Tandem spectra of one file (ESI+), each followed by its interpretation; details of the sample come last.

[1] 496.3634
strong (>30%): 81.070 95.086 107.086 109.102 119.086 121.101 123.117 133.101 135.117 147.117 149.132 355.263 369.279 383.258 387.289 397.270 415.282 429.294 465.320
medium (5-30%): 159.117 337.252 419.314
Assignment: C28H50NO6+; most likely C28H46O6 as [M+NH4]+. No structure assigned. Estimated probability 0.87. RT = 11.5 min.
Fragment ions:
81.070 = C6H9+
95.086 = C7H11+
107.086 = C8H11+
109.102 = C8H13+
119.086 = C9H11+
121.101 = C9H13+
123.117 = C9H15+
133.101 = C10H13+
135.117 = C10H15+
147.117 = C11H15+
149.132 = C11H17+
159.117 = C12H15+
369.279 = C25H37O2+
383.258 = C25H35O3+

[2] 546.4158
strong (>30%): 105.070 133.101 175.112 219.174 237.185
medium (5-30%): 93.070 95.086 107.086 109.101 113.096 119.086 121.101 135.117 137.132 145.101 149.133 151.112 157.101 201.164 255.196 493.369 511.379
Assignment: C33H56NO5+; most likely C33H52O5 as [M+NH4]+. No structure assigned. Estimated probability 0.82. RT = 11.5 min.
Fragment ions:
93.070 = C7H9+
95.086 = C7H11+
105.070 = C8H9+
107.086 = C8H11+
109.101 = C8H13+
113.096 = C7H13O+
119.086 = C9H11+
121.101 = C9H13+
133.101 = C10H13+
135.117 = C10H15+
137.132 = C10H17+
145.101 = C11H13+
149.133 = C11H17+
151.112 = C10H15O+
157.101 = C12H13+
175.112 = C12H15O+
201.164 = C15H21+
219.174 = C15H23O+
237.185 = C15H25O2+
255.196 = C15H27O3+
493.369 = C33H49O3+ (2 H2O + NH3 lost)
511.379 = C33H51O4+ (H2O + NH3 lost)

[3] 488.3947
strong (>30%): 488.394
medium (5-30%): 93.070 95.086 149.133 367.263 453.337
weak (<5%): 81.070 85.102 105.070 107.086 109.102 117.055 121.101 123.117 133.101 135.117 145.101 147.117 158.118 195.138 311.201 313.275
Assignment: Small ions: 158.118 C8H16NO2+, 149.133 C11H17+, 147.117 C11H15+, 135.117 C10H15+, 133.101 C10H13+, 123.117 C9H15+, 121.101 C9H13+, 117.055 C5H9O3+, 109.102 C8H13+, 107.086 C8H11+, 105.070 C8H9+, 95.086 C7H11+, 93.070 C7H9+, 81.070 C6H9+. No confident formula. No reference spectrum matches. RT = 11.3 min

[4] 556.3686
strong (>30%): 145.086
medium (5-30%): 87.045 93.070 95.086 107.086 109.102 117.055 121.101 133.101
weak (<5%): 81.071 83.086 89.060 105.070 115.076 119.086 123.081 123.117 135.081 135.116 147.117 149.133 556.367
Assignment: Candidate ion formulas, none certain: C26H54NO11+ (score 0.73, explains 88%). The first would be C26H50O11 as [M+NH4]+. Under C26H54NO11+: fragments: 147.117 C11H15+, 145.086 C7H13O3+, 135.116 C10H15+, 133.101 C10H13+, 123.117 C9H15+, 121.101 C9H13+, 119.086 C9H11+, 117.055 C5H9O3+, 109.102 C8H13+, 107.086 C8H11+, 95.086 C7H11+, 93.070 C7H9+, 87.045 C4H7O2+, 81.071 C6H9+. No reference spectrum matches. RT = 11.5 min

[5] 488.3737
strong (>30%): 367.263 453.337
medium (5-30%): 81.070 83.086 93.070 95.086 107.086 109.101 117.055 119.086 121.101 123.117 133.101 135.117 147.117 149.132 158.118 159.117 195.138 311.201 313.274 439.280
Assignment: Best ion formula, uncertain: C30H50NO4+. Estimated probability 0.81. RT = 11.3 min.
Fragment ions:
81.070 = C6H9+
83.086 = C6H11+
93.070 = C7H9+
95.086 = C7H11+
107.086 = C8H11+
109.101 = C8H13+
117.055 = C5H9O3+
119.086 = C9H11+
121.101 = C9H13+
123.117 = C9H15+
133.101 = C10H13+
135.117 = C10H15+
147.117 = C11H15+
149.132 = C11H17+
158.118 = C8H16NO2+
159.117 = C12H15+
195.138 = C12H19O2+
313.274 = C19H37O3+
453.337 = C30H45O3+ (H2O + NH3 lost)

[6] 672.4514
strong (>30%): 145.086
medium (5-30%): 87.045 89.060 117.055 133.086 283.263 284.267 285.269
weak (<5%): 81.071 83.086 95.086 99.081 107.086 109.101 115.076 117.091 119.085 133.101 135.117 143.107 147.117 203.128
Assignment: Best ion formula, uncertain: C32H66NO13+. The call may need more than this one scan. Estimated probability 0.61. RT = 11.3 min.
Fragment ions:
87.045 = C4H7O2+
89.060 = C4H9O2+
117.055 = C5H9O3+
133.086 = C6H13O3+
145.086 = C7H13O3+

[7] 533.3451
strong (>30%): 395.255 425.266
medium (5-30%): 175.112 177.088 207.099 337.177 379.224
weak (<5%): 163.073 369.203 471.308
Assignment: Best ion formula, uncertain: C29H50NaO7+. This ion alone may not settle the call. RT = 11.2 min

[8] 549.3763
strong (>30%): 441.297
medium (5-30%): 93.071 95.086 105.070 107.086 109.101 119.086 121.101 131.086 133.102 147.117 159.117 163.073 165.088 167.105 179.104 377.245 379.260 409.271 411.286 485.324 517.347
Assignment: Small ions: 159.117 C12H15+, 147.117 C11H15+, 133.102 C10H13+, 131.086 C10H11+, 121.101 C9H13+, 119.086 C9H11+, 109.101 C8H13+, 107.086 C8H11+, 105.070 C8H9+, 95.086 C7H11+, 93.071 C7H9+. No confident formula. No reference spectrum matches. RT = 11.6 min

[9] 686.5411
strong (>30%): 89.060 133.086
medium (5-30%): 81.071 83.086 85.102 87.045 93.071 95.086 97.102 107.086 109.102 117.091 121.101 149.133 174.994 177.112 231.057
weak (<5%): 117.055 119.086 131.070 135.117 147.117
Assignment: Small ions: 149.133 C11H17+, 133.086 C6H13O3+, 121.101 C9H13+, 117.091 C6H13O2+, 109.102 C8H13+, 107.086 C8H11+, 97.102 C7H13+, 95.086 C7H11+, 89.060 C4H9O2+, 87.045 C4H7O2+, 85.102 C6H13+, 83.086 C6H11+. Commonly read as 133.086 (polyethylene glycol unit), 89.060 (polyethylene glycol unit), though other structures fit. No confident formula. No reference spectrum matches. RT = 11.4 min

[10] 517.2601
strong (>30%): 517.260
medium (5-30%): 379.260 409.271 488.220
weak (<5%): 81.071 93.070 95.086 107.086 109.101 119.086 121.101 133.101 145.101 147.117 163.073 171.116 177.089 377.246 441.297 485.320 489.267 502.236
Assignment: Losses from the precursor: CO to 489.267. Small ions: 147.117 C11H15+, 145.101 C11H13+, 133.101 C10H13+, 121.101 C9H13+, 119.086 C9H11+, 109.101 C8H13+, 107.086 C8H11+, 95.086 C7H11+, 93.070 C7H9+. No confident formula. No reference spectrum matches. RT = 11.5 min

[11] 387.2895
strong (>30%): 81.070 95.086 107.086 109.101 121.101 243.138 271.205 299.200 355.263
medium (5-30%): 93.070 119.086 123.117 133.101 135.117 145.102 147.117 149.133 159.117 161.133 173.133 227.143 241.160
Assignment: Best ion formula, uncertain: C25H39O3+. Estimated probability 0.89. RT = 11.5 min.
Fragment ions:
81.070 = C6H9+
93.070 = C7H9+
95.086 = C7H11+
107.086 = C8H11+
109.101 = C8H13+
119.086 = C9H11+
121.101 = C9H13+
123.117 = C9H15+
133.101 = C10H13+
135.117 = C10H15+
145.102 = C11H13+
147.117 = C11H15+
149.133 = C11H17+
159.117 = C12H15+
161.133 = C12H17+
173.133 = C13H17+
227.143 = C16H19O+
241.160 = C17H21O+
243.138 = C16H19O2+
271.205 = C19H27O+
355.263 = C24H35O2+ (CH4O lost)

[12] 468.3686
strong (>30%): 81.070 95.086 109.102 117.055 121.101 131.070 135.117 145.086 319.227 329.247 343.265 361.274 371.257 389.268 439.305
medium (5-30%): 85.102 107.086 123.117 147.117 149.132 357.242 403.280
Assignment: Candidate ion formulas, none certain: C27H50NO5+ (score 0.54, explains 58%). Under C27H50NO5+: fragments: 149.132 C11H17+, 147.117 C11H15+, 145.086 C7H13O3+, 135.117 C10H15+, 131.070 C6H11O3+, 123.117 C9H15+, 121.101 C9H13+, 117.055 C5H9O3+, 109.102 C8H13+, 107.086 C8H11+, 95.086 C7H11+, 85.102 C6H13+, 81.070 C6H9+. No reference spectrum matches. RT = 11.3 min

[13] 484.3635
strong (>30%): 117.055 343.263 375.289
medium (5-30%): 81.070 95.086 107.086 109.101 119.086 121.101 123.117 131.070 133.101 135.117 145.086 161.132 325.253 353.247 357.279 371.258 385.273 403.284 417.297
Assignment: C27H50NO6+; most likely C27H46O6 as [M+NH4]+. No structure assigned. This scan alone may not settle the call. Estimated probability 0.88. RT = 11.3 min.
Fragment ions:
81.070 = C6H9+
95.086 = C7H11+
107.086 = C8H11+
109.101 = C8H13+
117.055 = C5H9O3+
119.086 = C9H11+
121.101 = C9H13+
123.117 = C9H15+
131.070 = C6H11O3+
133.101 = C10H13+
135.117 = C10H15+
145.086 = C7H13O3+
161.132 = C12H17+
353.247 = C24H33O2+
357.279 = C24H37O2+
371.258 = C24H35O3+
375.289 = C24H39O3+

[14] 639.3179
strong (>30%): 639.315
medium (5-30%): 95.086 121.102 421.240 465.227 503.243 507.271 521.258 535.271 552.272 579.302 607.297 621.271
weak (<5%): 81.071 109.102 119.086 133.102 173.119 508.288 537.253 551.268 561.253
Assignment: Small ions: 133.102 C10H13+, 109.102 C8H13+. No confident formula. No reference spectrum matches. RT = 11.4 min

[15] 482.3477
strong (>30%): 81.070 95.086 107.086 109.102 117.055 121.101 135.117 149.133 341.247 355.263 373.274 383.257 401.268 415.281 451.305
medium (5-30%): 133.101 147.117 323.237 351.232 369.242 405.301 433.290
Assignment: Best ion formula, uncertain: C27H48NO6+. Estimated probability 0.67. RT = 11.2 min.
Fragment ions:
81.070 = C6H9+
95.086 = C7H11+
107.086 = C8H11+
109.102 = C8H13+
117.055 = C5H9O3+
121.101 = C9H13+
133.101 = C10H13+
135.117 = C10H15+
147.117 = C11H15+
149.133 = C11H17+
351.232 = C24H31O2+
355.263 = C24H35O2+
373.274 = C24H37O3+
405.301 = C25H41O4+ (C2H7NO2 lost)
451.305 = C26H43O6+ (CH5N lost)

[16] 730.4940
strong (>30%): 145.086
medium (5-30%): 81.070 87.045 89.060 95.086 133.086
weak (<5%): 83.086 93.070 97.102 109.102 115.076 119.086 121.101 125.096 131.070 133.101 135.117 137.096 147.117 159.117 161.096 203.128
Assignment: Candidate ion formulas, none certain: C35H72NO14+ (score 0.56, explains 93%). The first would be C35H68O14 as [M+NH4]+. Under C35H72NO14+: assigned ions: 145.086 C7H13O3+, 133.101 C10H13+, 133.086 C6H13O3+, 121.101 C9H13+, 119.086 C9H11+, 95.086 C7H11+, 89.060 C4H9O2+, 87.045 C4H7O2+, 83.086 C6H11+, 81.070 C6H9+. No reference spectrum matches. RT = 11.6 min

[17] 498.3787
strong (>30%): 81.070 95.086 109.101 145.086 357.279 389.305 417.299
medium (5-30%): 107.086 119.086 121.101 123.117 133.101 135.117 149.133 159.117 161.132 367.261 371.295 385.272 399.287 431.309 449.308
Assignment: C28H52NO6+; most likely C28H48O6 as [M+NH4]+. No structure assigned. Estimated probability 0.85. RT = 11.6 min.
Fragment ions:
81.070 = C6H9+
95.086 = C7H11+
107.086 = C8H11+
109.101 = C8H13+
119.086 = C9H11+
121.101 = C9H13+
123.117 = C9H15+
133.101 = C10H13+
135.117 = C10H15+
145.086 = C7H13O3+
149.133 = C11H17+
159.117 = C12H15+
161.132 = C12H17+
371.295 = C25H39O2+
389.305 = C25H41O3+

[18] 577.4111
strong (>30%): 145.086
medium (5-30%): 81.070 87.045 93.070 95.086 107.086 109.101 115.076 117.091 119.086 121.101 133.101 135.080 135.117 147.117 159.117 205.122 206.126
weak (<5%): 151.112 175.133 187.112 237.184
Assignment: Small ions: 159.117 C12H15+, 147.117 C11H15+, 145.086 C7H13O3+, 135.117 C10H15+, 135.080 C9H11O+, 133.101 C10H13+, 121.101 C9H13+, 119.086 C9H11+, 117.091 C6H13O2+, 115.076 C6H11O2+, 109.101 C8H13+, 107.086 C8H11+, 95.086 C7H11+, 93.070 C7H9+, 87.045 C4H7O2+, 81.070 C6H9+. Candidate ion formulas, none certain: C34H57O7+ (score 0.31, explains 93%). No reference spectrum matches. RT = 11.4 min

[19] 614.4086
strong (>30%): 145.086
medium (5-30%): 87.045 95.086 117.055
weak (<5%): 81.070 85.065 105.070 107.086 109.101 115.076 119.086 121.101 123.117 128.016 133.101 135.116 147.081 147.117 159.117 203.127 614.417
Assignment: Small ions: 145.086 C7H13O3+, 117.055 C5H9O3+, 95.086 C7H11+, 87.045 C4H7O2+. No confident formula. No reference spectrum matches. RT = 11.3 min

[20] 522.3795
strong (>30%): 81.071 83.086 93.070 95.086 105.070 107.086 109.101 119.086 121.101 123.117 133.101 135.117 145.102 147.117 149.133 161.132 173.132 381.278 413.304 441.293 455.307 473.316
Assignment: C30H52NO6+; most likely C30H48O6 as [M+NH4]+. No structure assigned. Estimated probability 0.85. RT = 11.6 min.
Fragment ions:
81.071 = C6H9+
83.086 = C6H11+
93.070 = C7H9+
95.086 = C7H11+
105.070 = C8H9+
107.086 = C8H11+
109.101 = C8H13+
119.086 = C9H11+
121.101 = C9H13+
123.117 = C9H15+
133.101 = C10H13+
135.117 = C10H15+
145.102 = C11H13+
147.117 = C11H15+
149.133 = C11H17+
161.132 = C12H17+
173.132 = C13H17+

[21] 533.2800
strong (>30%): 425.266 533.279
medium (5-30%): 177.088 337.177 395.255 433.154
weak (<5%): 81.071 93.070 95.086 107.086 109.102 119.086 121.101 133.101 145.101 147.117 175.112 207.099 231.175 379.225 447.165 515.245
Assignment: Small ions: 133.101 C10H13+, 121.101 C9H13+, 119.086 C9H11+, 109.102 C8H13+, 107.086 C8H11+, 95.086 C7H11+. No confident formula. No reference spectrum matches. RT = 11.4 min

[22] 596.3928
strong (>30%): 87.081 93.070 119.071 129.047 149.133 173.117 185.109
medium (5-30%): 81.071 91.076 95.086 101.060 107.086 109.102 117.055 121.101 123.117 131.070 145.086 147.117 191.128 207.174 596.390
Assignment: Small ions: 173.117 C9H17O3+, 149.133 C11H17+, 145.086 C7H13O3+, 131.070 C6H11O3+, 123.117 C9H15+, 121.101 C9H13+, 119.071 C5H11O3+, 117.055 C5H9O3+, 109.102 C8H13+, 107.086 C8H11+, 101.060 C5H9O2+, 95.086 C7H11+, 93.070 C7H9+, 91.076 C4H11O2+, 87.081 C5H11O+. Candidate ion formulas, none certain: C29H59NO9P+ (score 0.49, explains 90%). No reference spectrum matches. RT = 11.3 min

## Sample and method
Source given for the study: environmental samples
MS platform: Q Exactive
Preparation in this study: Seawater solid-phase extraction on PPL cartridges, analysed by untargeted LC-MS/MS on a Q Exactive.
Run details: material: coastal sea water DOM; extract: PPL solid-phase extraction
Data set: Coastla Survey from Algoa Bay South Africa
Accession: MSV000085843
